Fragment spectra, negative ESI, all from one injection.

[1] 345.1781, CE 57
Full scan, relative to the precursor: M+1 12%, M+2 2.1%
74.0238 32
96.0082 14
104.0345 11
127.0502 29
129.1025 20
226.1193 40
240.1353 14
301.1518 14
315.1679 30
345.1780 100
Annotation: Likely magnesium adduct ion: MgC18H27NO4-. (p = 0.54). Retention 2.8 min.

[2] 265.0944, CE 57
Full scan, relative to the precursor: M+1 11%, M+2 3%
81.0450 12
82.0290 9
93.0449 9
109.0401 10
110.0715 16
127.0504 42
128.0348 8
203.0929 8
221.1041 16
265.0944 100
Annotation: Likely O=C1CCC(C(=O)NC(Cc2cnc[nH]2)C(=O)O)N1 or a close isomer (C11H14N4O4, [M-H]-). Class: Carboxylic acids and derivatives. (p = 0.71). Retention 2.8 min.
Chance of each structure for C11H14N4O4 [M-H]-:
- O=C1CCC(C(=O)NC(Cc2cnc[nH]2)C(=O)O)N1, p=0.71
- other, p=0.29
Annotated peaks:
- 265.0944 = C11H13N4O4- (precursor)
- 221.1041 = C10H13N4O2-
- 203.0929 = C10H11N4O-
- 128.0348 = C5H6NO3-
- 127.0504 = C5H7N2O2-
- 110.0715 = C5H8N3-
- 109.0401 = C5H5N2O-
- 93.0449 = C5H5N2-
- 82.0290 = C4H4NO-
- 81.0450 = C4H5N2-

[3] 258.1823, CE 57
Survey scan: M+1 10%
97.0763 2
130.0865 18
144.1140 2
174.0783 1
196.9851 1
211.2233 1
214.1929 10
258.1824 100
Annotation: Likely H-Lys-Leu-OH, CC(C)CC(NC(=O)C(N)CCCCN)C(=O)O or a close isomer (C12H25N3O3, [M-H]-). Class: Carboxylic acids and derivatives. (p = 0.71). Retention 2.8 min.
Chance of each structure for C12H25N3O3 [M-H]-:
- H-Lys-Leu-OH, CC(C)CC(NC(=O)C(N)CCCCN)C(=O)O, p=0.38
- Lysyl-Isoleucine, CCC(C)C(NC(=O)C(N)CCCCN)C(=O)O, p=0.14
- other, p=0.48
Annotated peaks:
- 258.1824 = C12H24N3O3- (precursor)
- 214.1929 = C11H24N3O-
- 144.1140 = C6H14N3O-
- 130.0865 = C6H12NO2-
- 97.0763 = C5H9N2-

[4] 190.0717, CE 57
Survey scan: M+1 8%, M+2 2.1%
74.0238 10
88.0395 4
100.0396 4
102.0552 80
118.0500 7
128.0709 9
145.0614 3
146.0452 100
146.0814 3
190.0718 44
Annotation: [M-H]- of C7H13NO5; best candidate, uncertain: N-lactoylthreonine, CC(O)C(=O)NC(C(=O)O)C(C)O. Class: Carboxylic acids and derivatives. (p = 0.65). Retention 2.8 min.
Chance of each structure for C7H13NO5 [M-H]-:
- N-lactoylthreonine, CC(O)C(=O)NC(C(=O)O)C(C)O, p=0.65
- other, p=0.35
Annotated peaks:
- 190.0718 = C7H12NO5- (precursor)
- 146.0452 = C5H8NO4-
- 128.0709 = C6H10NO2-
- 118.0500 = C4H8NO3-
- 102.0552 = C4H8NO2-
- 100.0396 = C4H6NO2-
- 88.0395 = C3H6NO2-
- 74.0238 = C2H4NO2-

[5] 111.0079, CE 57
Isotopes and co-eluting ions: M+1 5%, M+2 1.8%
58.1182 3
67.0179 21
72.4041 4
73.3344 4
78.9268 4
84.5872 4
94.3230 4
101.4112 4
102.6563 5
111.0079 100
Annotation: Ion formula C5H3O3-; adduct and structure open. This scan alone may not settle the call. Retention 2.8 min.

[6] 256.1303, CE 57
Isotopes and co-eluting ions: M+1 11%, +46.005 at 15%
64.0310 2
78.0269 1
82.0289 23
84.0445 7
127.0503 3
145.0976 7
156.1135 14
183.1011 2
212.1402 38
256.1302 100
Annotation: Likely PyroGlu-Lys, NCCCCC(NC(=O)C1CCC(=O)N1)C(=O)O or a close isomer (C11H19N3O4, [M-H]-). Class: Carboxylic acids and derivatives. (p = 0.70). Retention 2.8 min.
Chance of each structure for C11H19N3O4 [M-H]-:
- PyroGlu-Lys, NCCCCC(NC(=O)C1CCC(=O)N1)C(=O)O, p=0.70
- other, p=0.30
Annotated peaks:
- 256.1302 = C11H18N3O4- (precursor)
- 212.1402 = C10H18N3O2-
- 183.1011 = C10H15O3-
- 156.1135 = C7H14N3O-
- 145.0976 = C6H13N2O2-
- 127.0503 = C5H7N2O2-
- 84.0445 = C4H6NO-
- 82.0289 = C4H4NO-

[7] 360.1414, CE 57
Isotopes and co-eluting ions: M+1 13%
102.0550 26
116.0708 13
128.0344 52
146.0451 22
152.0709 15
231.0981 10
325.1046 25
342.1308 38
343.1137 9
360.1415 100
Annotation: Tentatively Asp-Val-Glu, CC(C)C(NC(=O)C(N)CC(=O)O)C(=O)NC(CCC(=O)O)C(=O)O or a related isomer (C14H23N3O8, [M-H]-). Class: Polypeptides. (p = 0.70). Retention 2.8 min.
Chance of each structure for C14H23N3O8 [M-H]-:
- Asp-Val-Glu, CC(C)C(NC(=O)C(N)CC(=O)O)C(=O)NC(CCC(=O)O)C(=O)O, p=0.70
- other, p=0.30
Annotated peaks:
- 360.1415 = C14H22N3O8- (precursor)
- 343.1137 = C14H19N2O8-
- 342.1308 = C14H20N3O7-
- 325.1046 = C14H17N2O7-
- 231.0981 = C9H15N2O5-
- 152.0709 = C8H10NO2-
- 146.0451 = C5H8NO4-
- 128.0344 = C5H6NO3-
- 116.0708 = C5H10NO2-
- 102.0550 = C4H8NO2-

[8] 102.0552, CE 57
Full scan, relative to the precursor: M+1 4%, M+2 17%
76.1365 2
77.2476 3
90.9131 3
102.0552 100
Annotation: Tentative composition C4H8NO2-. May be an in-source fragment. Retention 2.8 min.

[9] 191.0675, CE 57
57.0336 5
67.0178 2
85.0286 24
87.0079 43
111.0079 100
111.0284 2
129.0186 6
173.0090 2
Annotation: Tentative composition C6H11N2O5-. (p = 0.80) The spectrum may be mixed. Retention 2.8 min.
Annotated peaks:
- 129.0186 = C5H5O4-
- 111.0079 = C5H3O3-
- 87.0079 = C3H3O3-
- 85.0286 = C4H5O2-
- 57.0336 = C3H5O-

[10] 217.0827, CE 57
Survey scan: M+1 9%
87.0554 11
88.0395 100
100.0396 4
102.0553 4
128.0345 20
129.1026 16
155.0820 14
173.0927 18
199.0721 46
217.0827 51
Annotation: Likely Alanine glutamate, CC(N)C(=O)NC(CCC(=O)O)C(=O)O or a close isomer (C8H14N2O5, [M-H]-). Class: Carboxylic acids and derivatives. (p = 0.76). Retention 2.8 min.
Chance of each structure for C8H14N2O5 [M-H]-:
- Alanine glutamate, CC(N)C(=O)NC(CCC(=O)O)C(=O)O, p=0.76
- other, p=0.24
Annotated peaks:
- 217.0827 = C8H13N2O5- (precursor)
- 199.0721 = C8H11N2O4-
- 173.0927 = C7H13N2O3-
- 155.0820 = C7H11N2O2-
- 129.1026 = C6H13N2O-
- 128.0345 = C5H6NO3-
- 102.0553 = C4H8NO2-
- 100.0396 = C4H6NO2-
- 88.0395 = C3H6NO2-
- 87.0554 = C3H7N2O-

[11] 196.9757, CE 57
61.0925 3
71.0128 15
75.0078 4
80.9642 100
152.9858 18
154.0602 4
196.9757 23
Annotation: Likely inorganic or metal-containing ion. (p = 0.80). Retention 2.8 min.

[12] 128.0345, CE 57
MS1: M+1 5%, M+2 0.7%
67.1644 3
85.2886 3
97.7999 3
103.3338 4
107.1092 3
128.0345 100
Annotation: Ion formula C5H6NO3-; adduct and structure open. This ion alone may not settle the call. Retention 2.8 min.

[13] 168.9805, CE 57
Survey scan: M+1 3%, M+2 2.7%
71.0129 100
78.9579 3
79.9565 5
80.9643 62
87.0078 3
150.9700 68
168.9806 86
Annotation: Likely 3-sulfolactic acid, O=C(O)C(O)CS(=O)(=O)O (C3H6O6S, [M-H]-). (p = 0.77). Retention 2.8 min.
Chance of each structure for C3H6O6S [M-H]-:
- 3-sulfolactic acid, O=C(O)C(O)CS(=O)(=O)O, p=0.77
- other, p=0.23
Annotated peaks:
- 168.9806 = C3H5O6S- (precursor)
- 150.9700 = C3H3O5S-
- 80.9643 = HO3S-
- 71.0129 = C3H3O2-

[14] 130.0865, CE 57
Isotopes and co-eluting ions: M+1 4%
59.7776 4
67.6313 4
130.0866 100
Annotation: Tentative composition C6H12NO2-. This scan alone may not settle the call. Retention 2.8 min.

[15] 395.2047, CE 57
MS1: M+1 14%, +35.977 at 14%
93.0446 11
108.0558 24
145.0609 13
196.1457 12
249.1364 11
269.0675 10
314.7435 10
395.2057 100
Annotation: Tentatively CCC(C)C(NC(=O)C(N)Cc1cnc[nH]1)C(=O)NC(CCC(N)=O)C(=O)O or a related isomer (C17H28N6O5, [M-H]-). Class: Polypeptides. (p = 0.51). Retention 2.8 min.
Chance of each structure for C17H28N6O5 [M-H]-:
- CC(C)CC(NC(=O)C(N)Cc1cnc[nH]1)C(=O)NC(CCC(N)=O)C(=O)O, p=0.07
- CCC(C)C(NC(=O)C(N)Cc1cnc[nH]1)C(=O)NC(CCC(N)=O)C(=O)O, p=0.06
- other, p=0.87
Annotated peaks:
- 395.2057 = C17H27N6O5- (precursor)
- 249.1364 = C12H17N4O2-
- 145.0609 = C5H9N2O3-
- 108.0558 = C5H6N3-
- 93.0446 = C5H5N2-

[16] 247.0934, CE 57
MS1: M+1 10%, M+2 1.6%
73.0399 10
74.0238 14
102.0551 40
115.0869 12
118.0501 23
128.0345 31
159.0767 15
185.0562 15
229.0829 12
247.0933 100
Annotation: Tentatively Thr-Glu, CC(O)C(N)C(=O)NC(CCC(=O)O)C(=O)O or a related isomer (C9H16N2O6, [M-H]-). Class: Carboxylic acids and derivatives. (p = 0.66). Retention 2.9 min.
Chance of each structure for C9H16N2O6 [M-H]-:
- Thr-Glu, CC(O)C(N)C(=O)NC(CCC(=O)O)C(=O)O, p=0.66
- other, p=0.34
Annotated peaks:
- 247.0933 = C9H15N2O6- (precursor)
- 229.0829 = C9H13N2O5-
- 185.0562 = C7H9N2O4-
- 159.0767 = C6H11N2O3-
- 128.0345 = C5H6NO3-
- 118.0501 = C4H8NO3-
- 115.0869 = C5H11N2O-
- 102.0551 = C4H8NO2-
- 74.0238 = C2H4NO2-
- 73.0399 = C2H5N2O-

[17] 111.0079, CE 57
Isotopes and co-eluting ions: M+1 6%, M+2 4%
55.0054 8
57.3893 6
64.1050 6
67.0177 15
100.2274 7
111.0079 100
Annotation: Ion formula C5H3O3-; adduct and structure open. This scan alone may not settle the call. Retention 2.9 min.

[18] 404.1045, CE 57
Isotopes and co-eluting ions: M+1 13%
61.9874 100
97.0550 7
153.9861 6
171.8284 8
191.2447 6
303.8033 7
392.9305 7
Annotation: Unassigned. Retention 2.9 min.

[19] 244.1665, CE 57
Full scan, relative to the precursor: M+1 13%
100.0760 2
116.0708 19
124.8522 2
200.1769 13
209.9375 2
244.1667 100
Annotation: Ion C11H22N3O3-, likely [M-H]- of C11H23N3O3; structure open. Class: Carboxylic acids and derivatives. (p = 0.82). Retention 2.9 min.
Chance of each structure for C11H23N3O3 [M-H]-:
- Lysylvaline, CC(C)C(NC(=O)C(N)CCCCN)C(=O)O, p=0.22
- CCNCCCNC(=O)NC(C(=O)O)C(C)C, p=0.03
- other, p=0.75
Annotated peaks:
- 244.1667 = C11H22N3O3- (precursor)
- 200.1769 = C10H22N3O-
- 116.0708 = C5H10NO2-
- 100.0760 = C5H10NO-

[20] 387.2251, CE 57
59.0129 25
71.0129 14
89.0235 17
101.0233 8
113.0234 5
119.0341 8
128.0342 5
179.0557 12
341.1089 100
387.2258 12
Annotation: Likely magnesium adduct ion: MgC15H38NO6Cl-. (p = 0.51) The spectrum may be mixed. Retention 2.9 min.

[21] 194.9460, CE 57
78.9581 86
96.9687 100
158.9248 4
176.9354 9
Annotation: Likely inorganic or metal-containing ion. (p = 0.80). Retention 2.9 min.

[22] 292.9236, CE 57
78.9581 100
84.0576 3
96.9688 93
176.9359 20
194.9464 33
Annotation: Likely inorganic or metal-containing ion. (p = 0.80). Retention 2.9 min.

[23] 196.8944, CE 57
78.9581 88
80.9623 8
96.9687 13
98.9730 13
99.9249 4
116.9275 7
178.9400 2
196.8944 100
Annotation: Likely inorganic or metal-containing ion. (p = 0.80). Retention 2.9 min.

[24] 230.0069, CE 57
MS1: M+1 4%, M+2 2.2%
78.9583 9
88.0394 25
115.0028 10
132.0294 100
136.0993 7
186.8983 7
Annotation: Ion C4H9NO8P-, likely [M-H]- of C4H10NO8P; structure open. Class: Carboxylic acids and derivatives. (p = 0.87). Retention 2.9 min.
Chance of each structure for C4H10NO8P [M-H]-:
- 2-amino-3,4-dihydroxy-4-phosphonooxybutanoic acid, NC(C(=O)O)C(O)C(O)OP(=O)(O)O, p=0.28
- NC(CC(O)(O)OP(=O)(O)O)C(=O)O (in silico), p=0.08
- other, p=0.64
Annotated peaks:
- 132.0294 = C4H6NO4-
- 115.0028 = C4H3O4-
- 88.0394 = C3H6NO2-
- 78.9583 = O3P-

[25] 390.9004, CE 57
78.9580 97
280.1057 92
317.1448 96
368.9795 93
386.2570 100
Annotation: Likely inorganic or metal-containing ion. This scan alone may not settle the call. (p = 0.78). Retention 2.9 min.

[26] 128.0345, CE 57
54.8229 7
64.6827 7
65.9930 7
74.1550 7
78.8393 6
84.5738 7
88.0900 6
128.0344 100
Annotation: Tentative composition C5H6NO3-. This scan alone may not settle the call. Retention 2.9 min.

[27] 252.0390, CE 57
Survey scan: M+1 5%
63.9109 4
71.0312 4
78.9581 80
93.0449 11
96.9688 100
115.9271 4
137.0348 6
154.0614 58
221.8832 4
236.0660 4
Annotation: Tentative composition C6H11N3O6P-. Class: Carboxylic acids and derivatives. (p = 0.82). Retention 2.9 min.
Annotated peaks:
- 154.0614 = C6H8N3O2-
- 96.9688 = H2O4P-
- 93.0449 = C5H5N2-
- 78.9581 = O3P-

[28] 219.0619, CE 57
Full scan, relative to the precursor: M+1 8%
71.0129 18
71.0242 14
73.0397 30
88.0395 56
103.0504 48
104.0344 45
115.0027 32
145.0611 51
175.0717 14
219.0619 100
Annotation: Tentatively H-ser-asp-oh, NC(CO)C(=O)NC(CC(=O)O)C(=O)O or a related isomer (C7H12N2O6, [M-H]-). Class: Carboxylic acids and derivatives. (p = 0.63). Retention 2.9 min.
Chance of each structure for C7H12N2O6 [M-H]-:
- H-ser-asp-oh, NC(CO)C(=O)NC(CC(=O)O)C(=O)O, p=0.63
- other, p=0.37
Annotated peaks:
- 219.0619 = C7H11N2O6- (precursor)
- 175.0717 = C6H11N2O4-
- 145.0611 = C5H9N2O3-
- 115.0027 = C4H3O4-
- 104.0344 = C3H6NO3-
- 103.0504 = C3H7N2O2-
- 88.0395 = C3H6NO2-
- 73.0397 = C2H5N2O-
- 71.0242 = C2H3N2O-
- 71.0129 = C3H3O2-

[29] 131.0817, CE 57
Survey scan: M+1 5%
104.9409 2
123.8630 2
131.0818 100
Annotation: Tentative composition C5H11N2O2-. This scan alone may not settle the call. Retention 2.9 min.

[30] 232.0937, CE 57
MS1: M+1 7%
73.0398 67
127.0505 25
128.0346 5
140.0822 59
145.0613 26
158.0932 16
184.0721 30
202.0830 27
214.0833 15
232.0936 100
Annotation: Tentatively Ser-Gln, NC(=O)CCC(NC(=O)C(N)CO)C(=O)O or a related isomer (C8H15N3O5, [M-H]-). Class: Carboxylic acids and derivatives. (p = 0.70). Retention 3.0 min.
Chance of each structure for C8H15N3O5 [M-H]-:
- Ser-Gln, NC(=O)CCC(NC(=O)C(N)CO)C(=O)O, p=0.70
- other, p=0.30
Annotated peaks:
- 232.0936 = C8H14N3O5- (precursor)
- 214.0833 = C8H12N3O4-
- 202.0830 = C7H12N3O4-
- 184.0721 = C7H10N3O3-
- 158.0932 = C6H12N3O2-
- 145.0613 = C5H9N2O3-
- 140.0822 = C6H10N3O-
- 128.0346 = C5H6NO3-
- 127.0505 = C5H7N2O2-
- 73.0398 = C2H5N2O-

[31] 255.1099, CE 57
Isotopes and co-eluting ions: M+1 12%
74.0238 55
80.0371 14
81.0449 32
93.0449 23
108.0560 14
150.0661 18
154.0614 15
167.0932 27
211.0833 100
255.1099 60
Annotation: Ion formula C10H15N4O4-; adduct and structure open. Class: Carboxylic acids and derivatives. (p = 1.00). Retention 3.0 min.
Annotated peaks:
- 255.1099 = C10H15N4O4- (precursor)
- 167.0932 = C7H11N4O-
- 154.0614 = C6H8N3O2-
- 150.0661 = C7H8N3O-
- 108.0560 = C5H6N3-
- 93.0449 = C5H5N2-
- 81.0449 = C4H5N2-
- 74.0238 = C2H4NO2-

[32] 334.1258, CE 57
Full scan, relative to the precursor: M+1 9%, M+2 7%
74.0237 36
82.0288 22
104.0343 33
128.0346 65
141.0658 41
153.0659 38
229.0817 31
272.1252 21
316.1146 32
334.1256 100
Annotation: Tentatively Thr-Glu-Ser, CC(O)C(N)C(=O)NC(CCC(=O)O)C(=O)NC(CO)C(=O)O or a related isomer (C12H21N3O8, [M-H]-). Class: Polypeptides. (p = 0.57). Retention 3.0 min.
Chance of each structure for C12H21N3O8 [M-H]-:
- Thr-Glu-Ser, CC(O)C(N)C(=O)NC(CCC(=O)O)C(=O)NC(CO)C(=O)O, p=0.57
- other, p=0.43
Annotated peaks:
- 334.1256 = C12H20N3O8- (precursor)
- 316.1146 = C12H18N3O7-
- 272.1252 = C11H18N3O5-
- 229.0817 = C9H13N2O5-
- 153.0659 = C7H9N2O2-
- 141.0658 = C6H9N2O2-
- 128.0346 = C5H6NO3-
- 104.0343 = C3H6NO3-
- 82.0288 = C4H4NO-
- 74.0237 = C2H4NO2-

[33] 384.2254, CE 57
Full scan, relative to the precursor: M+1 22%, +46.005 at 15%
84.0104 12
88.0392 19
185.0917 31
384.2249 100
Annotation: Ion C17H30N5O5-, likely [M-H]- of C17H31N5O5; structure open. Class: Polypeptides. This scan alone may not settle the call. (p = 0.89). Retention 3.0 min.
Chance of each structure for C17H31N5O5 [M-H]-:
- CC(NC(=O)C1CCCN1C(=O)C(C)NC(=O)C(N)CCCCN)C(=O)O (in silico), p=0.09
- CC(N)C(=O)NC(CCCCN)C(=O)N1CCCC1C(=O)NC(C)C(=O)O (in silico), p=0.03
- other, p=0.88
Annotated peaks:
- 384.2249 = C17H30N5O5- (precursor)
- 185.0917 = C8H13N2O3-
- 88.0392 = C3H6NO2-

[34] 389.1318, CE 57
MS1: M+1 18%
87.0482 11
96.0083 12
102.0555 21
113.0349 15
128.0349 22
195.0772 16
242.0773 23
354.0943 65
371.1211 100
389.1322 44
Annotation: Tentatively Asp-Gln-Glu, NC(=O)CCC(NC(=O)C(N)CC(=O)O)C(=O)NC(CCC(=O)O)C(=O)O or a related isomer (C14H22N4O9, [M-H]-). Class: Polypeptides. (p = 0.56). Retention 3.0 min.
Chance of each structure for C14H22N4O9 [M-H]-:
- Asp-Gln-Glu, NC(=O)CCC(NC(=O)C(N)CC(=O)O)C(=O)NC(CCC(=O)O)C(=O)O, p=0.56
- Asn-Glu-Glu, NC(=O)CC(N)C(=O)NC(CCC(=O)O)C(=O)NC(CCC(=O)O)C(=O)O, p=0.04
- other, p=0.40
Annotated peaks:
- 389.1322 = C14H21N4O9- (precursor)
- 371.1211 = C14H19N4O8-
- 354.0943 = C14H16N3O8-
- 242.0773 = C9H12N3O5-
- 195.0772 = C9H11N2O3-
- 128.0349 = C5H6NO3-
- 113.0349 = C4H5N2O2-
- 102.0555 = C4H8NO2-
- 96.0083 = C4H2NO2-

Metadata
Instrument: Thermo Q Exactive HF hybrid Orbitrap
Medium: Brain Heart Infusion
Run type: medium control
Treatment: Tripelennaminehydrochloride
Material: bacterial growth medium
Dose: 20 µM
Run details: sample source: bacterial growth media
Project: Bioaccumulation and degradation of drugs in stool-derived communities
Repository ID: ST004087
